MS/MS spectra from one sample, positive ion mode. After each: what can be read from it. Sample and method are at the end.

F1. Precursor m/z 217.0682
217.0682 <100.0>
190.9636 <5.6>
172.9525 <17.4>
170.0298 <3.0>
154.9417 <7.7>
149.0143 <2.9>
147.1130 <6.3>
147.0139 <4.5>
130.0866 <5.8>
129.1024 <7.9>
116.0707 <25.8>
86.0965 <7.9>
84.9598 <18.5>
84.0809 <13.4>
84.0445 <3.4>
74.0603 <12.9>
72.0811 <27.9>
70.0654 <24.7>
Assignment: Small ions: 84.0445 C4H6NO+, 74.0603 C3H8NO+, 70.0654 C4H8N+. Possible markers: 70.0654 (proline immonium). No formula scored well. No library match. It comes off at 21 s.

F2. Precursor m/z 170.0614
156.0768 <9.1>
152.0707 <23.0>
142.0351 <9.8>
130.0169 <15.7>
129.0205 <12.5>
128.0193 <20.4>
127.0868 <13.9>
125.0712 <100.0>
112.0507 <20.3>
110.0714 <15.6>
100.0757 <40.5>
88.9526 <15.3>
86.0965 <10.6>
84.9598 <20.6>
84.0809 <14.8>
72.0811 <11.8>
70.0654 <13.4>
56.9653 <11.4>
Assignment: Ion formula C5H10N2NaO3+; adduct and structure open. The selected precursor is its M+1 isotope peak. It comes off at 23 s.

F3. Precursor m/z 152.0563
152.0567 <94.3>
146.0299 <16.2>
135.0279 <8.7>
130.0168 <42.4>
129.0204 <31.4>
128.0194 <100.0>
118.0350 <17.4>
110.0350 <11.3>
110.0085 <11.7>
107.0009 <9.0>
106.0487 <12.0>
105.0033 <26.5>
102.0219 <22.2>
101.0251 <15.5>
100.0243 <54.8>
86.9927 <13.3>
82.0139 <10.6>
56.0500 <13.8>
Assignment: Ion formula C5H6N5O+; adduct and structure open. Some main peaks are unassigned, so the spectrum may be mixed. It comes off at 24 s.

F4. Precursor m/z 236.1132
227.0086 <14.4>
204.0868 <23.6> <C8H14NO5+ loss of CH4O>
186.0763 <28.7> <C8H12NO4+ loss of CH6O2>
168.0655 <14.9> <C8H10NO3+ loss of CH8O3>
150.0583 <13.9>
146.0602 <19.5> <C9H8NO+ loss of H10O5>
144.0657 <50.0> <C6H10NO3+ loss of C3H8O3>
138.0552 <58.4> <C7H8NO2+ loss of C2H10O4>
129.1024 <15.1>
126.0551 <100.0> <C6H8NO2+>
98.0601 <12.3> <C5H8NO+>
96.0444 <12.6> <C5H6NO+>
86.0965 <66.7> <C5H12N+>
84.0809 <24.8> <C5H10N+>
84.0445 <39.9> <C4H6NO+>
72.0810 <34.0> <C4H10N+>
70.0654 <21.4> <C4H8N+>
60.0448 <24.5> <C2H6NO+>
Assignment: [M+H]+ of C9H17NO6; a weak lead is Methyl 2-acetamido-2-deoxy-glucopyranoside, COC1OC(CO)C(O)C(O)C1NC(C)=O or something close to it. (p = 0.68). It comes off at 26 s.
Chance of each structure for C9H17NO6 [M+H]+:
  Methyl 2-acetamido-2-deoxy-glucopyranoside, COC1OC(CO)C(O)C(O)C1NC(C)=O (0.20)
  COC1C(O)C(CO)OC(O)C1NC(C)=O (0.03)
  something else (0.77)

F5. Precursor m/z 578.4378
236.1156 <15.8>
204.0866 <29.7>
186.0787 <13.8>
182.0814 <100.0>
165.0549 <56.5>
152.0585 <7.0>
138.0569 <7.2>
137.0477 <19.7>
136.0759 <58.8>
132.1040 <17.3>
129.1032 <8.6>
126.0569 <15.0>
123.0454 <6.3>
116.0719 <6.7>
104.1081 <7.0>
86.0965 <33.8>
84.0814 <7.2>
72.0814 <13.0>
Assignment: Small ions: 129.1032 C6H13N2O+, 104.1081 C5H14NO+, 86.0965 C5H12N+, 84.0814 C5H10N+, 72.0814 C4H10N+. Possible markers: 86.0965 (leucine or isoleucine immonium). No formula scored well. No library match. It comes off at 27 s.

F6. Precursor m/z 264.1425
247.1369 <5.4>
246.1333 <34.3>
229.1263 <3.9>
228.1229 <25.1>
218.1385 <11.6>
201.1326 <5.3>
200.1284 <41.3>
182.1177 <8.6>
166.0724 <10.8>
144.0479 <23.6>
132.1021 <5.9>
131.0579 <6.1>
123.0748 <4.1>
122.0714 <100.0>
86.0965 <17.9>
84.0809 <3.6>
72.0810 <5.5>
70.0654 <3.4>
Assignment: Best ion formula, uncertain: C11H22NO6+. It comes off at 28 s.

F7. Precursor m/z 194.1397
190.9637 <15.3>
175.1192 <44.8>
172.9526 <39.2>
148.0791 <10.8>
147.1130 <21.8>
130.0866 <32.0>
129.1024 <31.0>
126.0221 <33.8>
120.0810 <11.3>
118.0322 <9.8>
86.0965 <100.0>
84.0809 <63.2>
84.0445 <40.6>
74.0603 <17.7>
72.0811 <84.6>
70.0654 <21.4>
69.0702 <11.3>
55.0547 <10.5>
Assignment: Small ions: 120.0810 C8H10N+, 86.0965 C5H12N+, 74.0603 C3H8NO+, 72.0811 C4H10N+. Possible markers: 86.0965 (leucine or isoleucine immonium). Formula candidates: C8H20NO4+ 0.14. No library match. It comes off at 28 s.

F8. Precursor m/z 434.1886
434.1888 <100.0> <precursor>
416.1783 <6.7> <C17H30N5O3S2+ loss of H2O>
323.1566 <12.1> <C12H27N4O2S2+>
306.1300 <4.9> <C12H24N3O2S2+>
257.2012 <4.5>
240.1705 <3.8> <C12H22N3O2+>
235.0568 <3.8>
201.0695 <24.9>
183.1131 <4.9> <C9H15N2O2+>
169.0972 <38.9> <C8H13N2O2+>
137.0459 <5.5>
127.0867 <14.0> <C6H11N2O+>
112.1122 <4.6> <C7H14N+>
112.0394 <4.6> <C5H6NO2+>
86.0965 <7.9> <C5H12N+>
84.0809 <4.7> <C5H10N+>
72.0810 <19.8> <C4H10N+>
70.0654 <9.1> <C4H8N+>
Assignment: Ion C17H32N5O4S2+, likely [M+H]+ of C17H31N5O4S2; structure open. (p = 0.85). It comes off at 30 s.

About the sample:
Source: Mus musculus
Acquired on: Q-Exactive
Preparation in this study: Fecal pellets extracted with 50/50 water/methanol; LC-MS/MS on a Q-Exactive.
Sample: cage: 4; dose: 8 weeks; medium: high-fat diet; latitude and longitude as deposited: 32.84 N, 117.26 W; setting: On counter; time: collection 4; genotype: LDLR knockout; treatment: room air control; extract: 50/50 water/methanol; material: feces
Title: Mouse Fecal Metabolites
